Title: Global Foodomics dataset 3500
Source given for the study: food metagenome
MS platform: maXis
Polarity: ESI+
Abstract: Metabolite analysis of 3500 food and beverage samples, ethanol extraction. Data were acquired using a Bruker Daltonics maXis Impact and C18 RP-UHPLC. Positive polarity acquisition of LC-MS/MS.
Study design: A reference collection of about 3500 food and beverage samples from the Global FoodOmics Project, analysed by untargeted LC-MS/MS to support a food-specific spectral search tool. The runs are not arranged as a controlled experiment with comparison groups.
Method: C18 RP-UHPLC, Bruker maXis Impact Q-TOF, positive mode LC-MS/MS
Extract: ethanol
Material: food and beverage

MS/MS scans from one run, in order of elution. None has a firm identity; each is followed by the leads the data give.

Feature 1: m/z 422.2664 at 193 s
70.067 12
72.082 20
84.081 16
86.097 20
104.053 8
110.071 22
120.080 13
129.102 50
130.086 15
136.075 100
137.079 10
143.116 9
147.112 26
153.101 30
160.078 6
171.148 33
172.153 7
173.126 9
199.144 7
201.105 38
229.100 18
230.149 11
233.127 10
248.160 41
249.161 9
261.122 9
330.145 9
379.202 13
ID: Fragments with one fitting formula: 147.112 C6H15N2O2+, 86.097 C5H12N+, 84.081 C5H10N+. Possible markers: 86.097 (leucine or isoleucine immonium), 84.081 (lysine or pipecolate immonium). Formula: undetermined. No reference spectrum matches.

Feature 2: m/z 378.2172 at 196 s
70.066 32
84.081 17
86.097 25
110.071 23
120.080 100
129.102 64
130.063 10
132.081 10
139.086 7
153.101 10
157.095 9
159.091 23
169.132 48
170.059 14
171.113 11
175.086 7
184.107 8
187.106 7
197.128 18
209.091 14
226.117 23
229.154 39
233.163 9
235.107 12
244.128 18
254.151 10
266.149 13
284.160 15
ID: Fragments with one fitting formula: 159.091 C10H11N2+, 132.081 C9H10N+, 86.097 C5H12N+, 84.081 C5H10N+, 70.066 C4H8N+. Possible markers: 159.091 (tryptophan immonium), 86.097 (leucine or isoleucine immonium), 84.081 (lysine or pipecolate immonium). Formula: undetermined. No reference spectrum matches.

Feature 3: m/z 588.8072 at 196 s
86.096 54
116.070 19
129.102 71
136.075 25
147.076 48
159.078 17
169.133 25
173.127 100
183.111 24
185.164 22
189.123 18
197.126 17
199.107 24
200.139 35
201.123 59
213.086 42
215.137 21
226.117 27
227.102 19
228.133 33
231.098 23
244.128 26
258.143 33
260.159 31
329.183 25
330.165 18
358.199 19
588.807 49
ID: Fragments with one fitting formula: 116.070 C5H10NO2+, 86.096 C5H12N+. Possible markers: 86.096 (leucine or isoleucine immonium). Formula: undetermined. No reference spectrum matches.

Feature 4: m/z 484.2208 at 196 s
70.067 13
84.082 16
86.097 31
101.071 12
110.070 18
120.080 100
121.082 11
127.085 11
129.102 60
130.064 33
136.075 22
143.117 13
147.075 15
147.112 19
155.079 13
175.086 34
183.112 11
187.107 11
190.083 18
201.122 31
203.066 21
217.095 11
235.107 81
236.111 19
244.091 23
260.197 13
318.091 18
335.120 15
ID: Fragments with one fitting formula: 147.112 C6H15N2O2+, 110.070 C5H8N3+, 101.071 C4H9N2O+, 86.097 C5H12N+. Possible markers: 110.070 (histidine immonium), 86.097 (leucine or isoleucine immonium). Formula: undetermined. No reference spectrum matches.

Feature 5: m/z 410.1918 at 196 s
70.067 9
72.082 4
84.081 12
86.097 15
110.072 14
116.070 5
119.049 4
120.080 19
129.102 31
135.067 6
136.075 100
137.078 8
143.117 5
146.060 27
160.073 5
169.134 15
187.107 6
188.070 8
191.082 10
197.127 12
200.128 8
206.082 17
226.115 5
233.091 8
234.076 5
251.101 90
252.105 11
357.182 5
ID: Likely formula C19H27N3O7 ([M+H]+, ion C19H28N3O7+). Class: Polypeptides.
Ranked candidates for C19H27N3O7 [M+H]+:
  Asp-Tyr-Ile, CCC(C)C(NC(=O)C(Cc1ccc(O)cc1)NC(=O)C(N)CC(=O)O)C(=O)O: 10%
  Asp-Tyr-Leu, CC(C)CC(NC(=O)C(Cc1ccc(O)cc1)NC(=O)C(N)CC(=O)O)C(=O)O: 9%
  something else: 81%
Peaks:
  251.101 C12H15N2O4+ (loss of C7H13NO3)
  234.076 C12H12NO4+ (loss of C7H16N2O3)
  233.091 C12H13N2O3+ (loss of C7H15NO4)
  206.082 C14H10N2+•
  200.128 C10H18NO3+
  197.127 C10H17N2O2+
  191.082 C10H11N2O2+
  188.070 C11H10NO2+
  187.107 C8H15N2O3+
  169.134 C9H17N2O+
  146.060 C9H8NO+
  143.117 C7H15N2O+
  136.075 C8H10NO+
  119.049 C8H7O+
  116.070 C5H10NO2+
  110.072 C5H8N3+
  86.097 C5H12N+
  84.081 C5H10N+

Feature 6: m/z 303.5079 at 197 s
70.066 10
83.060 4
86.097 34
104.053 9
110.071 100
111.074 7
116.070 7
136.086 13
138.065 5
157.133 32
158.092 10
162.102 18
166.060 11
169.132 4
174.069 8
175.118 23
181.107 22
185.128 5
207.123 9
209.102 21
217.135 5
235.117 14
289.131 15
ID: Fragments with one fitting formula: 86.097 C5H12N+, 70.066 C4H8N+. Possible markers: 86.097 (leucine or isoleucine immonium). Formula: undetermined. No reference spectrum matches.

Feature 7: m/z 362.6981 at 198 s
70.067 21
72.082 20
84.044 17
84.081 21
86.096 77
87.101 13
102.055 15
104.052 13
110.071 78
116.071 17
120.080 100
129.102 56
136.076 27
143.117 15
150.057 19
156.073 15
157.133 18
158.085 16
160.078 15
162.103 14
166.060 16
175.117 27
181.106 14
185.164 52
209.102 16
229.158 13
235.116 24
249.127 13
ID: Fragments with one fitting formula: 157.133 C8H17N2O+, 116.071 C5H10NO2+, 102.055 C4H8NO2+, 86.096 C5H12N+, 84.081 C5H10N+, 84.044 C4H6NO+. Possible markers: 86.096 (leucine or isoleucine immonium), 84.081 (lysine or pipecolate immonium), 84.044 (glutamate or glutamine fragment). Formula: undetermined. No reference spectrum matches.

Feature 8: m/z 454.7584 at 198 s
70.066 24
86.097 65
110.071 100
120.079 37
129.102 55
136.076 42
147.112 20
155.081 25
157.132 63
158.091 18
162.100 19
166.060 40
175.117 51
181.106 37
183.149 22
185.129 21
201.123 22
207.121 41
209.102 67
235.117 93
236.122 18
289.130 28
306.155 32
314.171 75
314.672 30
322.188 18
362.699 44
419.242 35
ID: Fragments with one fitting formula: 147.112 C6H15N2O2+, 136.076 C8H10NO+, 86.097 C5H12N+, 70.066 C4H8N+. Possible markers: 136.076 (tyrosine immonium), 86.097 (leucine or isoleucine immonium), 70.066 (proline immonium). Formula: undetermined. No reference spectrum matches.

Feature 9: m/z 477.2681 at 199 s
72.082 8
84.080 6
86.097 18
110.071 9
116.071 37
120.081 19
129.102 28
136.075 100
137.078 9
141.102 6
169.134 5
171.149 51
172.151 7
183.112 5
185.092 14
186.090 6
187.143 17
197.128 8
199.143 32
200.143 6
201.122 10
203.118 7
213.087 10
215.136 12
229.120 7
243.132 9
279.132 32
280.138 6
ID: Likely formula C24H36N4O6 ([M+H]+, ion C24H37N4O6+).
Peaks:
  279.132 C14H19N2O4+ (loss of C10H18N2O2)
  243.132 C11H19N2O4+
  213.087 C9H13N2O4+
  203.118 C12H15N2O+
  201.122 C9H17N2O3+
  200.143 C14H18N+
  199.143 C10H19N2O2+
  197.128 C10H17N2O2+
  187.143 C9H19N2O2+
  185.092 C8H13N2O3+
  183.112 C9H15N2O2+
  171.149 C9H19N2O+
  169.134 C9H17N2O+
  141.102 C7H13N2O+
  136.075 C8H10NO+
  116.071 C5H10NO2+
  110.071 C5H8N3+
  86.097 C5H12N+
  84.080 C5H10N+

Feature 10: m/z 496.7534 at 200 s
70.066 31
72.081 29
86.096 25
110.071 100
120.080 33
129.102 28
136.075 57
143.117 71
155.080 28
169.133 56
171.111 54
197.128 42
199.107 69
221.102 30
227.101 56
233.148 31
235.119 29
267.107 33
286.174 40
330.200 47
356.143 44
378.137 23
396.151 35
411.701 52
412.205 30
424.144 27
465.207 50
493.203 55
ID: Fragments with one fitting formula: 110.071 C5H8N3+, 86.096 C5H12N+, 72.081 C4H10N+. Possible markers: 110.071 (histidine immonium), 86.096 (leucine or isoleucine immonium). Formula: undetermined. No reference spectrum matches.

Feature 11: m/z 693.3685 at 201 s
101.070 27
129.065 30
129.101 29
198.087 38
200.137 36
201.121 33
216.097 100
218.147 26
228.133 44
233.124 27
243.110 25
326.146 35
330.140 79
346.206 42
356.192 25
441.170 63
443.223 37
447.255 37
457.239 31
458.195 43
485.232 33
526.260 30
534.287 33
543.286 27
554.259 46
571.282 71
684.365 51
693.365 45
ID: Fragments with one fitting formula: 129.065 C5H9N2O2+, 101.070 C4H9N2O+. Formula: undetermined. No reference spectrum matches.

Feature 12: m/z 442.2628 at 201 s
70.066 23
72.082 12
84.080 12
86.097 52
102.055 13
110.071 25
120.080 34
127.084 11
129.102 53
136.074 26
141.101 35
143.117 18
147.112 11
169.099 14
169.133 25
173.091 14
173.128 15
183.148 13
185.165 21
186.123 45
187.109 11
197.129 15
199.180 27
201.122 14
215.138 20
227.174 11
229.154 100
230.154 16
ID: Fragments with one fitting formula: 173.091 C7H13N2O3+, 169.133 C9H17N2O+, 147.112 C6H15N2O2+, 102.055 C4H8NO2+, 86.097 C5H12N+, 84.080 C5H10N+, 70.066 C4H8N+. Possible markers: 86.097 (leucine or isoleucine immonium), 70.066 (proline immonium). Formula: undetermined. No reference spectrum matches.

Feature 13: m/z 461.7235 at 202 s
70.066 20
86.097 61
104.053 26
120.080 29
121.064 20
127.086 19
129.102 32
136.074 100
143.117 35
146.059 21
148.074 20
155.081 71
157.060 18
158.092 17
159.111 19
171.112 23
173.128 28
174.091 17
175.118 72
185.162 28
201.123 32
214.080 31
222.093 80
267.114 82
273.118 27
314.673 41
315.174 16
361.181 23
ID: Fragments with one fitting formula: 157.060 C6H9N2O3+, 86.097 C5H12N+, 70.066 C4H8N+. Possible markers: 86.097 (leucine or isoleucine immonium), 70.066 (proline immonium). Formula: undetermined. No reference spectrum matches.

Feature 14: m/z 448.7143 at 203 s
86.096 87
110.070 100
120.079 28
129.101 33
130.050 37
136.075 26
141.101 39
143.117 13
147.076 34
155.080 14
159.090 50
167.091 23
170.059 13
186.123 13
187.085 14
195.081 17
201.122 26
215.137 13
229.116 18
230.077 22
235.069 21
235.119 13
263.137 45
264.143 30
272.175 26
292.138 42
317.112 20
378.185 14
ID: Fragments with one fitting formula: 159.090 C10H11N2+, 147.076 C5H11N2O3+, 130.050 C5H8NO3+, 110.070 C5H8N3+, 86.096 C5H12N+. Possible markers: 159.090 (tryptophan immonium), 110.070 (histidine immonium), 86.096 (leucine or isoleucine immonium). Formula: undetermined. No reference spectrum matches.

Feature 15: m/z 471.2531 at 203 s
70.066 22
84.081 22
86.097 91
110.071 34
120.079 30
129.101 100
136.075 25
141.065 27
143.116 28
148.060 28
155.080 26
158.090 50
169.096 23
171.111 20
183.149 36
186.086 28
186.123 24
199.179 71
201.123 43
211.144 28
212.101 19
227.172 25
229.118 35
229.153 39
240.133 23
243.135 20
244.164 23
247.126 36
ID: Fragments with one fitting formula: 141.065 C6H9N2O2+, 110.071 C5H8N3+, 86.097 C5H12N+, 84.081 C5H10N+, 70.066 C4H8N+. Possible markers: 110.071 (histidine immonium), 86.097 (leucine or isoleucine immonium), 84.081 (lysine or pipecolate immonium). Formula: undetermined. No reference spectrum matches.

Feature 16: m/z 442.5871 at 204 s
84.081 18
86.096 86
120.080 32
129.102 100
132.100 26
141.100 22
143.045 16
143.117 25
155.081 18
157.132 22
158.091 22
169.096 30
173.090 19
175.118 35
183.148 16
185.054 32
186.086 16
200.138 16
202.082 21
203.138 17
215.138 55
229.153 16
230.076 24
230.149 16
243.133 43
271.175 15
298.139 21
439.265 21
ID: Fragments with one fitting formula: 158.091 C6H12N3O2+, 86.096 C5H12N+, 84.081 C5H10N+. Possible markers: 86.096 (leucine or isoleucine immonium), 84.081 (lysine or pipecolate immonium). Formula: undetermined. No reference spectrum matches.

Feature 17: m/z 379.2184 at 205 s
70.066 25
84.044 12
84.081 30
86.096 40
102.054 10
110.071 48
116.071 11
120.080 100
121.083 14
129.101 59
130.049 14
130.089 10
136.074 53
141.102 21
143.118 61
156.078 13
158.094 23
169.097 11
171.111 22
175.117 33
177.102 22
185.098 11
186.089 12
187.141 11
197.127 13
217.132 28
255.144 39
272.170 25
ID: Fragments with one fitting formula: 141.102 C7H13N2O+, 130.049 C5H8NO3+, 116.071 C5H10NO2+, 102.054 C4H8NO2+, 86.096 C5H12N+, 84.081 C5H10N+, 84.044 C4H6NO+, 70.066 C4H8N+. Possible markers: 86.096 (leucine or isoleucine immonium), 84.081 (lysine or pipecolate immonium), 70.066 (proline immonium). Formula candidates: C19H28N6NaO+ (score 0.17, explains 95%). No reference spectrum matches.

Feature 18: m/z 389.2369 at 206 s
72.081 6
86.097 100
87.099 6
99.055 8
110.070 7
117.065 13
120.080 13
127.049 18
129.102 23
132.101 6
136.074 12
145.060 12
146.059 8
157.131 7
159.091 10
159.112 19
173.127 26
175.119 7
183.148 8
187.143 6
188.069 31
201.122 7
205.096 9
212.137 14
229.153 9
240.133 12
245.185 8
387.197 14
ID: Fragments with one fitting formula: 159.091 C10H11N2+, 117.065 C4H9N2O2+, 110.070 C5H8N3+, 99.055 C4H7N2O+, 86.097 C5H12N+, 72.081 C4H10N+. Possible markers: 86.097 (leucine or isoleucine immonium). Formula: undetermined. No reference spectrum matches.

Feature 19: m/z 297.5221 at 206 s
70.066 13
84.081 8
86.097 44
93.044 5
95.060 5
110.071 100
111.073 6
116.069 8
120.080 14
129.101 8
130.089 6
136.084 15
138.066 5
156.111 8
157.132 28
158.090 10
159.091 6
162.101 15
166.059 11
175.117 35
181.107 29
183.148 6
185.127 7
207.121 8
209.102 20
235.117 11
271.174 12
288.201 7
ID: Fragments with one fitting formula: 93.044 C5H5N2+, 86.097 C5H12N+, 84.081 C5H10N+, 70.066 C4H8N+. Possible markers: 86.097 (leucine or isoleucine immonium). Formula: undetermined. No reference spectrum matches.
